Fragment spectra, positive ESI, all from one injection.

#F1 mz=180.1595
89.0598 = 100 "C4H9O2+ loss of C4H13NO", 111.9684 = 73, 107.0703 = 52 "C4H11O3+ loss of C4H11N", 163.1330 = 35 "C8H19O3+ loss of NH3", 57.0704 = 33 "C4H9+", 101.0962 = 31 "C6H13O+ loss of C2H9NO2", 123.0803 = 26, 55.0547 = 24 "C4H7+", 139.9634 = 17, 163.0866 = 17, 69.0451 = 15, 135.0915 = 14, 153.1023 = 12, 83.0856 = 12 "C6H11+ loss of C2H11NO3", 152.0707 = 12, 108.0446 = 10, 111.0441 = 10, 164.0706 = 9, 135.0805 = 9, 93.0701 = 9 "C7H9+ loss of CH13NO3", 111.9650 = 9, 162.0917 = 9, 81.0702 = 9 "C6H9+ loss of C2H13NO3", 154.0862 = 9, 162.0549 = 8, 174.9854 = 8, 139.0501 = 8, 136.0757 = 8
Call: Ion formula probably C8H22NO3+. (p = 0.87). It comes off at 162 s.

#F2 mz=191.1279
101.0598 = 100 "C5H9O2+ loss of C4H10O2", 73.0651 = 92 "C4H9O+", 128.0193 = 18, 96.0445 = 14, 108.0444 = 14, 59.0496 = 12 "C3H7O+", 73.0288 = 11 "C3H5O2+", 85.0650 = 10 "C5H9O+", 119.0492 = 7, 105.9632 = 7, 102.0631 = 7, 98.0601 = 7, 110.0088 = 7, 164.0706 = 7, 174.0759 = 6, 122.0601 = 6, 126.0548 = 6, 91.0544 = 6 "C7H7+", 133.0650 = 5, 173.0811 = 5, 69.0703 = 5 "C5H9+", 175.0864 = 5, 131.1071 = 5 "C7H15O2+ loss of C2H4O2"
Call: Likely formula C9H18O4 ([M+H]+, ion C9H19O4+). (p = 0.73). It comes off at 175 s.

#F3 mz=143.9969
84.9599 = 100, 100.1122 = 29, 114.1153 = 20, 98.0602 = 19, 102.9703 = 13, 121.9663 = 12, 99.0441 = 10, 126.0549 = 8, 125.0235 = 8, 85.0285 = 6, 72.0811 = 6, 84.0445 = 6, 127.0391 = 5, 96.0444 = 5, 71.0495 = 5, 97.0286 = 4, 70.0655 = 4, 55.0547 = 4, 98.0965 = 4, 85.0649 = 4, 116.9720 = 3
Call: Reads as inorganic or metal-containing ion. This scan alone may not settle the call. (p = 0.78). It comes off at 177 s.

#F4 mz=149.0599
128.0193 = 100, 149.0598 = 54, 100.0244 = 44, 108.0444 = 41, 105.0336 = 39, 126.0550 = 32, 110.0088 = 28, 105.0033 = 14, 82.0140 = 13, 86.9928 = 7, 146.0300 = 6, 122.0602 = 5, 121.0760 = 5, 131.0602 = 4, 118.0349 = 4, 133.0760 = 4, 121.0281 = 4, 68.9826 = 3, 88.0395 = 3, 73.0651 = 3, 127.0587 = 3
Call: Composition C9H9O2+; not identified further. Possibly formed in the source. Some main peaks are unassigned, so the spectrum may be mixed. It comes off at 182 s.

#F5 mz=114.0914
114.0914 = 100 "precursor", 72.0811 = 14 "C4H10N+ loss of C2H2O", 96.0808 = 11 "C6H10N+ loss of H2O", 72.9375 = 8, 71.0295 = 6, 70.0655 = 6 "C4H8N+ loss of C2H4O", 86.0602 = 6 "C4H8NO+ loss of C2H4", 69.0702 = 5 "C5H9+ loss of CH3NO", 79.0545 = 4 "C6H7+ loss of H2O + NH3", 97.0649 = 4 "C6H9O+ loss of NH3", 55.0548 = 4 "C4H7+ loss of C2H5NO", 69.0338 = 4 "C4H5O+ loss of C2H7N", 74.0968 = 3, 96.0445 = 3, 68.0498 = 3 "C4H6N+ loss of C2H6O", 98.0966 = 3, 90.9478 = 3, 67.0546 = 2 "C5H7+ loss of CH5NO", 97.0286 = 2, 98.0601 = 2 "C5H8NO+ loss of CH4", 57.0341 = 2 "C3H5O+ loss of C3H7N", 55.0184 = 2 "C3H3O+ loss of C3H9N", 58.0657 = 2 "C3H8N+ loss of C3H4O", 86.9925 = 1, 98.1164 = 1, 87.0440 = 1, 92.1152 = 1, 77.9604 = 1
Call: Likely formula C6H11NO ([M+H]+, ion C6H12NO+). (p = 0.84). It comes off at 196 s.
Possible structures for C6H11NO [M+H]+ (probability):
  3-iminohexan-2-one, CCCC(=N)C(C)=O, p=0.08
  2-Acetylpyrrolidine, CC(=O)C1CCCN1, p=0.05
  5-iminohexan-2-one, CC(=N)CCC(C)=O, p=0.03
  none of these, p=0.84

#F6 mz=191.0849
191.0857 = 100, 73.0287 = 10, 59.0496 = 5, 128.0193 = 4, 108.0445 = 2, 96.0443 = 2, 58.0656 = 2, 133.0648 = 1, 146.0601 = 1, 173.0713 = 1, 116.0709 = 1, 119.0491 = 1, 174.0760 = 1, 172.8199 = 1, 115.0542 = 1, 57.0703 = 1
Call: Low-mass fragments fit 116.0709 C5H10NO2+, 115.0542 C9H7+, 73.0287 C3H5O2+, 59.0496 C3H7O+, 58.0656 C3H8N+, 57.0703 C4H9+. It comes off at 214 s.

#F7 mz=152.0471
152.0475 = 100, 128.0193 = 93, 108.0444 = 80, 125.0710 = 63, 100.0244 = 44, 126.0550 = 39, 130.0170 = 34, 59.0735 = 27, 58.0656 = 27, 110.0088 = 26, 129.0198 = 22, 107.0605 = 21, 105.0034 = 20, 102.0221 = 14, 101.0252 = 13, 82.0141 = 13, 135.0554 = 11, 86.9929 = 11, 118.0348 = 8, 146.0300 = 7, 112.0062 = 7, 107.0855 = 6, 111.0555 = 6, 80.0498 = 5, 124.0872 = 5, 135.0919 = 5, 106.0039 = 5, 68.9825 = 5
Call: Low-mass fragments fit 108.0444 C6H6NO+, 80.0498 C5H6N+, 58.0656 C3H8N+. It comes off at 215 s.

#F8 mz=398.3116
59.0497 = 100 "C3H7O+", 117.0910 = 23 "C6H13O2+", 73.0651 = 11 "C4H9O+", 175.1329 = 7 "C9H19O3+", 57.0340 = 6 "C3H5O+", 74.0968 = 6, 60.0530 = 5, 233.1753 = 4, 64.9779 = 4, 101.0961 = 4, 80.9479 = 3, 254.0096 = 3
Call: Tentatively COC(C)COC(C)COC(C)COC(C)COC(C)COC(C)CO or a related isomer (C19H40O7, [M+NH4]+). Class: Organooxygen compounds. (p = 0.50). It comes off at 221 s.
Possible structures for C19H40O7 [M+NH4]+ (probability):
  COC(C)COC(C)COC(C)COC(C)COC(C)COC(C)CO, p=0.06
  COCC(C)OCC(C)OCC(C)OCC(C)OCC(C)OCC(C)O, p=0.04
  none of these, p=0.90

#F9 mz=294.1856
233.1326 = 100 "C18H17+ loss of C2H7NO", 91.0543 = 66 "C7H7+ benzyl/tropylium", 117.0700 = 48 "C9H9+", 105.0699 = 44 "C8H9+", 90.9768 = 38, 294.1855 = 35 "precursor", 234.1356 = 19, 191.0858 = 17 "C15H11+", 158.9642 = 15, 100.0757 = 13 "C5H10NO+", 155.0855 = 12 "C12H11+", 128.1071 = 12 "C7H14NO+", 218.1090 = 8, 80.9481 = 7, 171.1380 = 7, 205.1014 = 6 "C16H13+ loss of C4H11NO", 106.0733 = 5, 219.1123 = 5, 155.0691 = 5, 59.0495 = 4 "C3H7O+", 129.0699 = 4 "C10H9+", 232.1689 = 3, 271.9929 = 3, 88.0756 = 3, 137.0678 = 3, 118.0733 = 3, 97.8723 = 3
Call: Likely Amitriptylinoxide, C[N+](C)([O-])CCC=C1c2ccccc2CCc2ccccc21 (C20H23NO, [M+H]+). Class: Dibenzocycloheptenes. (p = 0.80). It comes off at 222 s.
Possible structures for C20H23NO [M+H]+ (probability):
  Amitriptylinoxide, C[N+](C)([O-])CCC=C1c2ccccc2CCc2ccccc21, p=0.80
  none of these, p=0.20

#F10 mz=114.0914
114.0915 = 100 "precursor", 72.0812 = 17 "C4H10N+ loss of C2H2O", 96.0809 = 11 "C6H10N+ loss of H2O", 70.0655 = 8 "C4H8N+ loss of C2H4O", 71.0294 = 8, 86.0602 = 7 "C4H8NO+ loss of C2H4", 72.9375 = 6, 69.0703 = 6 "C5H9+ loss of CH3NO", 74.0968 = 5, 79.0545 = 5 "C6H7+ loss of H2O + NH3", 58.0657 = 4 "C3H8N+ loss of C3H4O", 69.0339 = 3 "C4H5O+ loss of C2H7N", 97.0649 = 3 "C6H9O+ loss of NH3", 68.0499 = 3 "C4H6N+ loss of C2H6O", 55.0548 = 2 "C4H7+ loss of C2H5NO", 73.0400 = 2, 96.0444 = 2, 87.0442 = 2, 82.0768 = 2, 57.0342 = 2 "C3H5O+ loss of C3H7N", 79.0824 = 2, 107.9243 = 2, 85.0761 = 2, 86.0713 = 1, 87.9123 = 1, 50.9647 = 1
Call: Likely formula C6H11NO ([M+H]+, ion C6H12NO+). (p = 0.85). It comes off at 235 s.
Possible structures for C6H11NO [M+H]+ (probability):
  3-iminohexan-2-one, CCCC(=N)C(C)=O, p=0.08
  2-Acetylpyrrolidine, CC(=O)C1CCCN1, p=0.05
  5-iminohexan-2-one, CC(=N)CCC(C)=O, p=0.03
  none of these, p=0.84

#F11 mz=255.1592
195.1382 = 100 "C12H19O2+ loss of C2H4O2", 109.1013 = 22 "C8H13+", 95.0855 = 16 "C7H11+", 139.0756 = 14 "C8H11O2+", 57.0704 = 14 "C4H9+", 85.0285 = 13 "C4H5O2+", 123.0805 = 12 "C8H11O+", 91.0390 = 11 "C3H7O3+", 196.1413 = 11, 151.1483 = 11 "C11H19+", 232.9285 = 11, 239.1490 = 10, 149.1328 = 10 "C11H17+", 255.1582 = 10 "precursor", 125.0961 = 9 "C8H13O+", 89.0597 = 9, 133.0862 = 9, 137.0965 = 9 "C9H13O+", 55.0548 = 9 "C4H7+", 107.0858 = 9 "C8H11+", 69.0702 = 9 "C5H9+", 81.0337 = 8 "C5H5O+", 167.1428 = 8 "C11H19O+ loss of C3H4O3", 120.9875 = 8, 83.0856 = 7 "C6H11+", 73.0288 = 7 "C3H5O2+", 81.0700 = 6 "C6H9+", 81.8939 = 6
Call: Likely formula C14H22O4 ([M+H]+, ion C14H23O4+). (p = 0.84). It comes off at 243 s.

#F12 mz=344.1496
298.1076 = 100 "C17H16NO4+ loss of C2H6O", 268.0970 = 83 "C16H14NO3+ loss of C3H8O2", 316.1183 = 38 "C17H18NO5+ loss of C2H4", 286.1075 = 29 "C16H16NO4+ loss of C3H6O", 299.1109 = 24, 269.1004 = 9, 317.1214 = 8, 300.1240 = 7 "C17H18NO4+ loss of C2H4O"
Call: Likely formula C19H21NO5 ([M+H]+, ion C19H22NO5+). (p = 0.84). It comes off at 246 s.

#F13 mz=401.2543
102.1278 = 100, 181.1224 = 68 "C11H17O2+", 125.0962 = 42 "C8H13O+", 199.1329 = 32 "C11H19O3+", 167.1068 = 30 "C10H15O2+", 143.0704 = 27 "C7H11O3+", 107.0856 = 20 "C8H11+", 185.1174 = 16 "C10H17O3+", 93.0700 = 14 "C7H9+", 111.0805 = 13 "C7H11O+", 121.1012 = 13 "C9H13+", 81.0701 = 13 "C6H9+", 125.0597 = 12 "C7H9O2+", 182.1257 = 10, 97.1013 = 8 "C7H13+", 103.1312 = 7, 83.0494 = 7 "C5H7O+", 67.0546 = 6 "C5H7+", 55.0548 = 6 "C4H7+", 135.1170 = 6 "C10H15+", 217.1438 = 5 "C11H21O4+", 163.1121 = 5 "C11H15O+", 139.1117 = 4 "C9H15O+", 69.0339 = 4 "C4H5O+", 203.1280 = 4, 79.0545 = 3, 168.1102 = 3, 126.0996 = 3
Call: Likely formula C21H36O7 ([M+H]+, ion C21H37O7+). Class: Carboxylic acids and derivatives. (p = 0.99). It comes off at 248 s.

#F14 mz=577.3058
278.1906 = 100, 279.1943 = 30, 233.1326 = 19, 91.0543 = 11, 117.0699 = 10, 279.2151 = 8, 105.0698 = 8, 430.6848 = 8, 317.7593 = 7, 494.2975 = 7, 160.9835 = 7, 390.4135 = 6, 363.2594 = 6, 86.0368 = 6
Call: Low-mass fragments fit 117.0699 C9H9+, 105.0698 C8H9+, 91.0543 C7H7+. It comes off at 250 s.

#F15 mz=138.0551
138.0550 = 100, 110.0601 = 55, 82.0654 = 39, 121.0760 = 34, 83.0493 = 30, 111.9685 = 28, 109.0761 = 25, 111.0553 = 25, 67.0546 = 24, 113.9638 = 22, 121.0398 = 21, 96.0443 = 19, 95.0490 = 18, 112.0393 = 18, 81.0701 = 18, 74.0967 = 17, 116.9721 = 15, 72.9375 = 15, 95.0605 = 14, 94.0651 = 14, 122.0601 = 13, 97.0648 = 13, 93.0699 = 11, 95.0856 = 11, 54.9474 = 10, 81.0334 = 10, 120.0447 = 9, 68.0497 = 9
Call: Composition C7H8NO2+; not identified further. It comes off at 254 s.

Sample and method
Acquired on: Q Exactive
Sample: run type: pooled QC; method: pooled QC mix
Keywords: Human milk, Breastmilk
